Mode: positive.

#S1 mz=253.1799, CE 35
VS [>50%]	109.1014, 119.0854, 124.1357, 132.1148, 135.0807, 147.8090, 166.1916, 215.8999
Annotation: Best ion formula, uncertain: C15H25O3+. The spectrum may be mixed. RT = 851 s.
Candidates for C15H24O3 [M+H]+, with the chance of each: 22% Uvidin A, CC1(C)CCCC2(C)C1C(=O)C1OC1(C)C2CO; 10% C=C(C)C(O)CCC(C)(O)C1CC=C(C)C(=O)C1; 9% Bisacurone, CC(C)=CC(=O)CC(C)C1C=CC(C)(O)C(O)C1; 59% other
Peak assignments: m/z 109.1014 C8H13+ (C7H12O3 lost); m/z 119.0854 C9H11+ (C6H14O3 lost); m/z 135.0807 C9H11O+ (C6H14O2 lost)

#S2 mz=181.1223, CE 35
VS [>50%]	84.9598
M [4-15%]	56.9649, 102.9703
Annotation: Best ion formula, uncertain: C11H17O2+. This spectrum alone may not be enough to confirm it. Much of the strong signal is not assigned to this ion. The spectrum may be mixed. RT = 851 s

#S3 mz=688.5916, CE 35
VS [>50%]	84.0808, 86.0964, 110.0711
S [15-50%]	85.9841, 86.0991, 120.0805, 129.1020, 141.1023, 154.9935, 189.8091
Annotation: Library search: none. No formula scored well. By mass alone: 141.1023 C7H13N2O+, 129.1020 C6H13N2O+, 120.0805 C8H10N+, 110.0711 C5H8N3+, 86.0964 C5H12N+, 84.0808 C5H10N+. Possible markers: 120.0805 (phenylalanine immonium), 110.0711 (histidine immonium), 86.0964 (leucine or isoleucine immonium). RT = 852 s

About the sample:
Acquired on: Thermo Orbitrap ID-X tribrid
Sample: run type: pooled QC; material: Blood (plasma); chromatography: Reversed phase; Thermo Accucore C18 (100 2.1mm, 2.6um)
Title: Metabolomics of COVID patients
Accession: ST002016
